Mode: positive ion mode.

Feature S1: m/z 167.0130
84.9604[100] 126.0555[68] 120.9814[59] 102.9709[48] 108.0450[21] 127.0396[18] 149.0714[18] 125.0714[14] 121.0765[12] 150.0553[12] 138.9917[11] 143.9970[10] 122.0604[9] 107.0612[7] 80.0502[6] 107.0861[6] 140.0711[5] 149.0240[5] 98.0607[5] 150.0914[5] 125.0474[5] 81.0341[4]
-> Likely calcium adduct ion: CaC5H7N2O2+. (p = 0.65). Retention time: 17.4 min.

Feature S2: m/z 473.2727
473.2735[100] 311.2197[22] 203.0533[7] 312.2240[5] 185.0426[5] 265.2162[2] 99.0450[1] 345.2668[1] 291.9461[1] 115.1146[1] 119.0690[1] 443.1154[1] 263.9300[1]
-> Ion C22H42NaO9+, likely [M+Na]+ of C22H42O9; structure open. Retention time: 17.2 min.

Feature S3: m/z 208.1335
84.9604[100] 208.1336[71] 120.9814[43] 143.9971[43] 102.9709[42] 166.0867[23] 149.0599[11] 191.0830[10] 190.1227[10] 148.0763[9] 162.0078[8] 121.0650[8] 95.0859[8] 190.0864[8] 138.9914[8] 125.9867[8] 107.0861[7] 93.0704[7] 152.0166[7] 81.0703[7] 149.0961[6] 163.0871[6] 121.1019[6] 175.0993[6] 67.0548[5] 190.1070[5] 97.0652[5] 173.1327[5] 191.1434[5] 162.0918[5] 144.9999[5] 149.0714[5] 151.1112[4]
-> Ion formula probably C12H18NO2+. This spectrum alone may not be enough to confirm it. Some main peaks are unassigned, so the spectrum may be mixed. Retention time: 17.5 min.

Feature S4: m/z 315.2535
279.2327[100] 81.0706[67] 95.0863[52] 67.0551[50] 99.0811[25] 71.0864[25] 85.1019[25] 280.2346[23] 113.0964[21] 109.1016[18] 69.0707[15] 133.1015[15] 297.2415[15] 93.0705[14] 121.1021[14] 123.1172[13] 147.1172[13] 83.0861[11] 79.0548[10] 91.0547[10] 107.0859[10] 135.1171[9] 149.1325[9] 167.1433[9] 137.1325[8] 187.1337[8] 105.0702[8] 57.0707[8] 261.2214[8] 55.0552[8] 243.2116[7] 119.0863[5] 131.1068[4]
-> Ion C18H35O4+, likely [M+H]+ of C18H34O4; structure open. (p = 0.93). Retention time: 17.8 min.
Peak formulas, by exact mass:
m/z 279.2327 C18H31O2+
m/z 243.2116 C18H27+
m/z 187.1337 C10H19O3+
m/z 167.1433 C11H19O+
m/z 149.1325 C11H17+
m/z 147.1172 C11H15+
m/z 137.1325 C10H17+
m/z 135.1171 C10H15+
m/z 133.1015 C10H13+
m/z 131.1068 C7H15O2+
m/z 123.1172 C9H15+
m/z 121.1021 C9H13+
m/z 119.0863 C9H11+
m/z 113.0964 C7H13O+
m/z 109.1016 C8H13+
m/z 107.0859 C8H11+
m/z 105.0702 C8H9+
m/z 99.0811 C6H11O+
m/z 95.0863 C7H11+
m/z 93.0705 C7H9+
m/z 91.0547 C7H7+
m/z 85.1019 C6H13+
m/z 83.0861 C6H11+
m/z 81.0706 C6H9+
m/z 79.0548 C6H7+
m/z 71.0864 C5H11+
m/z 69.0707 C5H9+
m/z 67.0551 C5H7+
m/z 57.0707 C4H9+
m/z 55.0552 C4H7+

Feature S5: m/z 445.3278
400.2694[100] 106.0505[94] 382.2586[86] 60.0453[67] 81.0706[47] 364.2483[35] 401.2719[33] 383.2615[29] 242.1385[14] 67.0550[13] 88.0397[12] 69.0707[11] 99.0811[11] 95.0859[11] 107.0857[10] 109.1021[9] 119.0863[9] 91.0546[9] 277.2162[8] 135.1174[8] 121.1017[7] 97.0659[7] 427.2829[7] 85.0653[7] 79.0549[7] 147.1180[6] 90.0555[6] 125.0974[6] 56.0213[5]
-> Ion formula probably C23H45N2O6+. Retention time: 17.4 min.

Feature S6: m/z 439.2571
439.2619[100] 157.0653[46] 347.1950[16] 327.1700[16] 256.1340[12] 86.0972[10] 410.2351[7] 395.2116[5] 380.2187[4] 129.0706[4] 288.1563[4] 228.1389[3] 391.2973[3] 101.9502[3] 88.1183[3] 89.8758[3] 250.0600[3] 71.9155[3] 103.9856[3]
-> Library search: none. No formula scored well. Low-mass fragments fit 157.0653 C11H9O+, 129.0706 C10H9+, 86.0972 C5H12N+. Commonly read as 86.0972 (leucine or isoleucine immonium), though other structures fit. Retention time: 17.3 min.

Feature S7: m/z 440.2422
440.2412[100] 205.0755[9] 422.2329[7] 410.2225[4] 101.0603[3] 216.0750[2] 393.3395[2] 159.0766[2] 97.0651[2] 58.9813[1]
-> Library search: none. No formula scored well. Neutral losses: H2O to 422.2329. Low-mass fragments fit 101.0603 C5H9O2+, 97.0651 C6H9O+. Retention time: 17.9 min.

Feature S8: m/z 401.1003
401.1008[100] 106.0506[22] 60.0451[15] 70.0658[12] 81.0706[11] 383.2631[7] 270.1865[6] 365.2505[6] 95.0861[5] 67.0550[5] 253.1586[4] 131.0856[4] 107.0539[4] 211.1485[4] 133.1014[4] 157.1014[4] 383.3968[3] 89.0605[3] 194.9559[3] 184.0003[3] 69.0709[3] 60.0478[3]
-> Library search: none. No formula scored well. Low-mass fragments fit 133.1014 C10H13+, 106.0506 C3H8NO3+, 95.0861 C7H11+, 89.0605 C4H9O2+, 81.0706 C6H9+, 70.0658 C4H8N+, 67.0550 C5H7+, 60.0451 C2H6NO+. Commonly read as 70.0658 (proline immonium), though other structures fit. Retention time: 17.5 min.

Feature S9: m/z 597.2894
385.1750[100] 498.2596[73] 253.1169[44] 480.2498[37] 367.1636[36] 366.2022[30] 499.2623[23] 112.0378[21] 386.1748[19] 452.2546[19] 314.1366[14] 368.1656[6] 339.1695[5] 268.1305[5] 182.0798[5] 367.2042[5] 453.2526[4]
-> The ion is C28H46NaO12+. This ion alone may not settle the call. Retention time: 17.8 min.

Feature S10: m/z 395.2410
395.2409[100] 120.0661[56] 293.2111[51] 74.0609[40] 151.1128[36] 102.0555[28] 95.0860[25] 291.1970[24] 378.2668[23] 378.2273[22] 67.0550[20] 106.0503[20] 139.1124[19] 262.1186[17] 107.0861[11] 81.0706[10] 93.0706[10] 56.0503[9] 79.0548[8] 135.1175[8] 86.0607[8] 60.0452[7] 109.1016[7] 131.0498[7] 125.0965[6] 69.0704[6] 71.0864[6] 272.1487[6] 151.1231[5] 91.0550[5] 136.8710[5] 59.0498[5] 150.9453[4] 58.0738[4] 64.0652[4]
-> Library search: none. No formula scored well. Low-mass fragments fit 151.1128 C10H15O+, 139.1124 C9H15O+, 135.1175 C10H15+, 125.0965 C8H13O+, 120.0661 C4H10NO3+, 109.1016 C8H13+, 107.0861 C8H11+, 106.0503 C3H8NO3+, 102.0555 C4H8NO2+, 95.0860 C7H11+, 93.0706 C7H9+, 91.0550 C7H7+, 86.0607 C4H8NO+, 81.0706 C6H9+, 79.0548 C6H7+, 74.0609 C3H8NO+, 71.0864 C5H11+, 69.0704 C5H9+, 67.0550 C5H7+, 60.0452 C2H6NO+, 59.0498 C3H7O+, 56.0503 C3H6N+. Retention time: 17.2 min.

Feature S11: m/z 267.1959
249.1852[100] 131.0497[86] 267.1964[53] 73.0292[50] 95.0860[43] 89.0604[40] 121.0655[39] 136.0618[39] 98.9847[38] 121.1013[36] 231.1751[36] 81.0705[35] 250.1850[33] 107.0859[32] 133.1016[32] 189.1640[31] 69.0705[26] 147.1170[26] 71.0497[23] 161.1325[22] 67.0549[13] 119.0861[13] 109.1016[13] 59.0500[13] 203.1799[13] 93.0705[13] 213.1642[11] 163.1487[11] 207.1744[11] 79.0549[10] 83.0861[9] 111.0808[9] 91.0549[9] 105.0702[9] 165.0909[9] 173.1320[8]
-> The ion is C16H27O3+. (p = 1.00). Retention time: 17.4 min.
Peak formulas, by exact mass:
m/z 267.1964 C16H27O3+ precursor
m/z 231.1751 C16H23O+
m/z 213.1642 C16H21+
m/z 203.1799 C15H23+
m/z 189.1640 C14H21+
m/z 165.0909 C10H13O2+
m/z 163.1487 C12H19+
m/z 161.1325 C12H17+
m/z 147.1170 C11H15+
m/z 133.1016 C10H13+
m/z 131.0497 C9H7O+
m/z 121.1013 C9H13+
m/z 121.0655 C8H9O+
m/z 119.0861 C9H11+
m/z 111.0808 C7H11O+
m/z 109.1016 C8H13+
m/z 107.0859 C8H11+
m/z 105.0702 C8H9+
m/z 95.0860 C7H11+
m/z 93.0705 C7H9+
m/z 91.0549 C7H7+
m/z 83.0861 C6H11+
m/z 81.0705 C6H9+
m/z 79.0549 C6H7+
m/z 73.0292 C3H5O2+
m/z 71.0497 C4H7O+
m/z 69.0705 C5H9+
m/z 67.0549 C5H7+
m/z 59.0500 C3H7O+

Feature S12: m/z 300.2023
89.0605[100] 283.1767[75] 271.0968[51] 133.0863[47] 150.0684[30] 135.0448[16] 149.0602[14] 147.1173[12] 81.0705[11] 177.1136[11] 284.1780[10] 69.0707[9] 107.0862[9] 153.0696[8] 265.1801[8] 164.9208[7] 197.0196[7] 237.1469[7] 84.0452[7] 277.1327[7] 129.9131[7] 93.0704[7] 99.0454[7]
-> Ion formula probably C12H30NO7+. (p = 0.71). Retention time: 17.6 min.
Peak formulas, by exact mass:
m/z 283.1767 C12H27O7+
m/z 150.0684 C9H10O2+•
m/z 149.0602 C9H9O2+
m/z 147.1173 C11H15+
m/z 135.0448 C8H7O2+
m/z 133.0863 C6H13O3+
m/z 107.0862 C8H11+
m/z 99.0454 C5H7O2+
m/z 93.0704 C7H9+
m/z 89.0605 C4H9O2+
m/z 81.0705 C6H9+
m/z 69.0707 C5H9+
Possible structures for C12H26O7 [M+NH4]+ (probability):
Hexaethylene glycol, OCCOCCOCCOCCOCCOCCO: 30%
something else: 70%

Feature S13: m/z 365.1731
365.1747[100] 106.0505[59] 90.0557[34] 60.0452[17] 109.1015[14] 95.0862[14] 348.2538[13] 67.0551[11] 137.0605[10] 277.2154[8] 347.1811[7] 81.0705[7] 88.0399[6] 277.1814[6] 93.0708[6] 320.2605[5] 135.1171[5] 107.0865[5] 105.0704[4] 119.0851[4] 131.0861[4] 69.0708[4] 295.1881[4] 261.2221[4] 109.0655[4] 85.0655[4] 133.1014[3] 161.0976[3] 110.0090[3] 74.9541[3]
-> The ion is C18H30KO5+. This ion alone may not settle the call. Retention time: 17.2 min.

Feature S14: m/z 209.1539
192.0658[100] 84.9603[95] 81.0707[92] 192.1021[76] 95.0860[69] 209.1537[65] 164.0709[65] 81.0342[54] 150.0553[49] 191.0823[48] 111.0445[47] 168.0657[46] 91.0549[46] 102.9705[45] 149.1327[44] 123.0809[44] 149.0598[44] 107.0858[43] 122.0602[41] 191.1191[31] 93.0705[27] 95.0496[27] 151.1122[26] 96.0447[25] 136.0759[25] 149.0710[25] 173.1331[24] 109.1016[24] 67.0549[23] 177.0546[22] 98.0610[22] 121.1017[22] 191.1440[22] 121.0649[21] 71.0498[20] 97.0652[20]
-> Ion formula probably C13H21O2+. Retention time: 17.4 min.

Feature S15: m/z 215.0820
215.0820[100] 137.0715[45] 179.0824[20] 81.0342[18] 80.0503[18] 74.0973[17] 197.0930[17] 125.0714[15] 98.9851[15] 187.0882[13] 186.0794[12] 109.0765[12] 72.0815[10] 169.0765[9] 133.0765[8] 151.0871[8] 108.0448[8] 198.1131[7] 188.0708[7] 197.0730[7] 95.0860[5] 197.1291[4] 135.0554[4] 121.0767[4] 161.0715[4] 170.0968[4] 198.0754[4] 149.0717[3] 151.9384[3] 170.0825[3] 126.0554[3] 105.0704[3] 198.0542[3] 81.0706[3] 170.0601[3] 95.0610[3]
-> The ion is C12H11N2O2+. Retention time: 17.5 min.

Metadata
Source: Cyrtopodium glutiniferum
Acquired on: Q Exactive Plus
Preparation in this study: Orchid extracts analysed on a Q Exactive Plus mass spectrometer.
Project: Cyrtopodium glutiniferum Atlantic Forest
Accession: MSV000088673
